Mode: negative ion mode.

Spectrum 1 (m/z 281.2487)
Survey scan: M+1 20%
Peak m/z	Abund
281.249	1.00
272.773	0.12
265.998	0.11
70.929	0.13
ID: The ion is C18H33O2-. Observed at 16.5 min. Energy setting: 77.

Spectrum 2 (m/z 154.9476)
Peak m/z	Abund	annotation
154.948	1.00	precursor
131.938	0.11
76.970	0.26	CHO2S- (CH2O2S lost)
59.014	0.13	C2H3O2- (O2S2 lost)
ID: The ion is C2H3O4S2-. A better scan would help confirm this. The spectrum may be mixed. Observed at 16.5 min. Energy setting: 77.

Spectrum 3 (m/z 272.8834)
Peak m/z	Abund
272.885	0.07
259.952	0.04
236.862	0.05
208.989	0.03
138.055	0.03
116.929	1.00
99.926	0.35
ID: Likely inorganic or metal-containing ion. A better scan would help confirm this. Observed at 16.4 min. Energy setting: 77.

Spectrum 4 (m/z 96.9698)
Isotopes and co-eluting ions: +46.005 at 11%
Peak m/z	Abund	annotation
96.970	0.46	precursor
78.959	1.00	CClO2- (H2O lost)
72.091	0.08
62.957	0.07
40.027	0.08
ID: Ion formula probably CH2ClO3-. Observed at 16.4 min. Energy setting: 77.
Structure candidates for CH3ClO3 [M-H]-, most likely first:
chloromethanetriol, OC(O)(O)Cl (0.37)
other (0.63)

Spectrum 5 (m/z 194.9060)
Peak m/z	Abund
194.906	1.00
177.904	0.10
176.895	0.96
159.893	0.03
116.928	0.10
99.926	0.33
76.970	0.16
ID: Likely inorganic or metal-containing ion. Observed at 16.5 min. Energy setting: 77.

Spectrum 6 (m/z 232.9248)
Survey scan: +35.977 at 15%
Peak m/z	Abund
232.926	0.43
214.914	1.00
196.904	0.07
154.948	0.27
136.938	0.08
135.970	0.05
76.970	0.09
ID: Likely inorganic or metal-containing ion. Observed at 16.5 min. Energy setting: 77.

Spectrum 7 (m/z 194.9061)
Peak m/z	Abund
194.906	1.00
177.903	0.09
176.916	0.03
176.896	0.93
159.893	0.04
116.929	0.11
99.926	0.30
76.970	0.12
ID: Likely inorganic or metal-containing ion. Observed at 16.4 min. Energy setting: 77.

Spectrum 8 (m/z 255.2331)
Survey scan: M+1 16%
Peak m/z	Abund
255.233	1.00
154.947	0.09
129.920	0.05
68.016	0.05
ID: The ion is C16H31O2-. Observed at 16.5 min. Energy setting: 77.

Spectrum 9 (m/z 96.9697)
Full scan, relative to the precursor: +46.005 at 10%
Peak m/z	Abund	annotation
96.970	0.29	precursor
90.096	0.07
78.959	1.00	CClO2- (H2O lost)
ID: Ion formula probably CH2ClO3-. A better scan would help confirm this. Observed at 16.5 min. Energy setting: 77.
Structure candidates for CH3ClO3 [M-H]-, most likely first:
chloromethanetriol, OC(O)(O)Cl (0.22)
other (0.78)

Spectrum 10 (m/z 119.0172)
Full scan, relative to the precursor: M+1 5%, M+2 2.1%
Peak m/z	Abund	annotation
119.017	1.00	precursor
101.007	0.10	C4H5OS- (H2O lost)
76.970	0.65	CHO2S- (C3H6 lost)
59.968	0.07
49.037	0.05
ID: Ion formula probably C4H7O2S-. Likely class: Sulfonyls. Observed at 16.4 min. Energy setting: 77.

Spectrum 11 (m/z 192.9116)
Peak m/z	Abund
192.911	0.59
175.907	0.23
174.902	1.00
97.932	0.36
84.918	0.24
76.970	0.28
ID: Likely inorganic or metal-containing ion. Observed at 16.5 min. Energy setting: 77.

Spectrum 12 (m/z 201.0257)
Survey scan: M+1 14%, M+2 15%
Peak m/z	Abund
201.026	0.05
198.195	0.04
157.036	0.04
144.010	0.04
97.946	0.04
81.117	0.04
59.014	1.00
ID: Ranked ion formulas (unconfirmed): C5H13O4S2- (score 0.13, explains 51%). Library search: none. Observed at 16.5 min. Energy setting: 77.

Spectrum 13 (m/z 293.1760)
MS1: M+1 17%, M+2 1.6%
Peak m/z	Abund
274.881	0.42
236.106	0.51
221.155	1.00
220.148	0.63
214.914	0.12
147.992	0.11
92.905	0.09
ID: Ranked ion formulas (unconfirmed): C17H25O4- (score 0.82, explains 61%). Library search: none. Observed at 16.5 min. Energy setting: 77.

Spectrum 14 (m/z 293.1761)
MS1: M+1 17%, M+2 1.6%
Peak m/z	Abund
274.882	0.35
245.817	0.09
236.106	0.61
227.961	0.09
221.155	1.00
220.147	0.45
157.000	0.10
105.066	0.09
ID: Ranked ion formulas (unconfirmed): C17H25O4- (score 0.85, explains 57%). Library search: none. Observed at 16.4 min. Energy setting: 77.

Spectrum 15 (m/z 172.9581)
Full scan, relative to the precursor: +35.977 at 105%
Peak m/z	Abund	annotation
172.959	0.07	precursor
154.948	1.00	C2H3O4S2- (H2O lost)
98.093	0.02
76.970	0.25	CHO2S- (CH4O3S lost)
ID: Ion formula probably C2H5O5S2-. This ion alone may not settle the call. Observed at 16.5 min. Energy setting: 77.

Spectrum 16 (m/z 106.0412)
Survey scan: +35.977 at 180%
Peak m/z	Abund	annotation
106.041	1.00	precursor
94.944	0.26
65.015	0.33	C3HN2- (C2H3N lost)
46.934	0.22
41.015	0.28
ID: C5H4N3-; most likely C5H5N3 as [M-H]-. No structure assigned. Observed at 16.5 min. Energy setting: 77.

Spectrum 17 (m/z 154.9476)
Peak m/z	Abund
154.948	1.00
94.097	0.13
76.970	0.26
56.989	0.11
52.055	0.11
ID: Ion formula probably C2H3O4S2-. A better scan would help confirm this. The spectrum may be mixed. Observed at 16.4 min. Energy setting: 77.

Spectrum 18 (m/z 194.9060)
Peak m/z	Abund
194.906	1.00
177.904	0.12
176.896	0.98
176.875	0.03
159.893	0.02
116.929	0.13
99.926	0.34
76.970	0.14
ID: Likely inorganic or metal-containing ion. Observed at 16.5 min. Energy setting: 77.

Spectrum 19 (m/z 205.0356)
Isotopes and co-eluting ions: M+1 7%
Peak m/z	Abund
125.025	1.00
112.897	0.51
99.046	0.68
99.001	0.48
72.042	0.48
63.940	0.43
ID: C7H9O7-; most likely C7H10O7 as [M-H]-. No structure assigned. Observed at 16.4 min. Energy setting: 77.

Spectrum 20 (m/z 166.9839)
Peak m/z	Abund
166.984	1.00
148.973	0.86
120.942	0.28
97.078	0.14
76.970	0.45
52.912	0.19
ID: Likely inorganic or metal-containing ion. Observed at 16.5 min. Energy setting: 77.

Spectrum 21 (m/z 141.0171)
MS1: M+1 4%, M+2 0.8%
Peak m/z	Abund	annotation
59.014	1.00	C2H3O2- (C2H3NaO2 lost)
ID: Ion formula probably C4H6NaO4-. This ion alone may not settle the call. Observed at 16.5 min. Energy setting: 77.

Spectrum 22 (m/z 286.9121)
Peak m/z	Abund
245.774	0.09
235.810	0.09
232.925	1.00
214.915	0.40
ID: Likely inorganic or metal-containing ion. Observed at 16.4 min. Energy setting: 77.

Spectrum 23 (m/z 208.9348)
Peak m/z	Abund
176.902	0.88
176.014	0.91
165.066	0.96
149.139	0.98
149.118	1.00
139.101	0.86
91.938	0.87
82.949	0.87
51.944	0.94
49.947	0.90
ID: Ion formula probably C5H3Cl2N2OS-. A better scan would help confirm this. Much of the strong signal is not assigned to this ion. Observed at 16.5 min. Energy setting: 77.

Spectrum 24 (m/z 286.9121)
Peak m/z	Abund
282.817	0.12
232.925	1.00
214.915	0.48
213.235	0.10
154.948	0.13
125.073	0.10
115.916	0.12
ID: Likely inorganic or metal-containing ion. A better scan would help confirm this. Observed at 16.5 min. Energy setting: 77.

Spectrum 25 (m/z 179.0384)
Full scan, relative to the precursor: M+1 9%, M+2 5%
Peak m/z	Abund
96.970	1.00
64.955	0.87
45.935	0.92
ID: Ion formula probably C6H11O4S-. A better scan would help confirm this. Much of the strong signal is not assigned to this ion. Observed at 16.4 min. Energy setting: 77.

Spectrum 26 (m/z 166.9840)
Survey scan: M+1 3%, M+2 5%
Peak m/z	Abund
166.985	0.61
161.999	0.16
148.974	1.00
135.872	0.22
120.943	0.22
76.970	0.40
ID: Likely inorganic or metal-containing ion. Observed at 16.4 min. Energy setting: 77.

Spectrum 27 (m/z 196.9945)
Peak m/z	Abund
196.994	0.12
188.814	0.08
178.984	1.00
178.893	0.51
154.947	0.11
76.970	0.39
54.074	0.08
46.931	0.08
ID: Likely inorganic or metal-containing ion. Observed at 16.5 min. Energy setting: 77.

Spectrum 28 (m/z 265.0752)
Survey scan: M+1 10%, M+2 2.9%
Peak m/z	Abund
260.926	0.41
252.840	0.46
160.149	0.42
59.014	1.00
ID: Ion formula probably C10H17O6S-. Much of the strong signal is not assigned to this ion. Observed at 16.4 min. Energy setting: 77.

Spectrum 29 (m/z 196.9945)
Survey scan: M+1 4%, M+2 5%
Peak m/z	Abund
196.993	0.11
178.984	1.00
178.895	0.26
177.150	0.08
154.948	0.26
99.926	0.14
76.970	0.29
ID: Likely inorganic or metal-containing ion. Observed at 16.4 min. Energy setting: 77.

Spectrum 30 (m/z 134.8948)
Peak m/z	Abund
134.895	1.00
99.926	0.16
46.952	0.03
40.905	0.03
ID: Likely inorganic or metal-containing ion. A better scan would help confirm this. Observed at 16.5 min. Energy setting: 77.

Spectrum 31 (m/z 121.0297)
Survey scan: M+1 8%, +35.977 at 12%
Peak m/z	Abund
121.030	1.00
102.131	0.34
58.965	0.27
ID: The ion is C7H5O2-. A better scan would help confirm this. Observed at 16.4 min. Energy setting: 77.

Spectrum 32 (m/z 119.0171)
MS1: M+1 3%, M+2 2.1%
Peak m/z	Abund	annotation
119.017	1.00	precursor
76.970	0.75	CHO2S- (C3H6 lost)
60.975	0.19	CHOS- (C3H6O lost)
59.967	0.12
ID: Ion formula probably C4H7O2S-. Likely class: Sulfonyls. Observed at 16.5 min. Energy setting: 77.

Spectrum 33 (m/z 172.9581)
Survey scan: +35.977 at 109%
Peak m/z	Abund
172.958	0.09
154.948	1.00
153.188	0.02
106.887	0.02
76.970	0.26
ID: Likely inorganic or metal-containing ion. Observed at 16.4 min. Energy setting: 77.

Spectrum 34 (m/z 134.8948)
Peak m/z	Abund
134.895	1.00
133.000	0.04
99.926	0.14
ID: Likely inorganic or metal-containing ion. A better scan would help confirm this. Observed at 16.5 min. Energy setting: 77.

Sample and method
Acquired on: Thermo Orbitrap Exploris 240
Run type: pooled QC
Run details: material: Bacterial cells
Dataset: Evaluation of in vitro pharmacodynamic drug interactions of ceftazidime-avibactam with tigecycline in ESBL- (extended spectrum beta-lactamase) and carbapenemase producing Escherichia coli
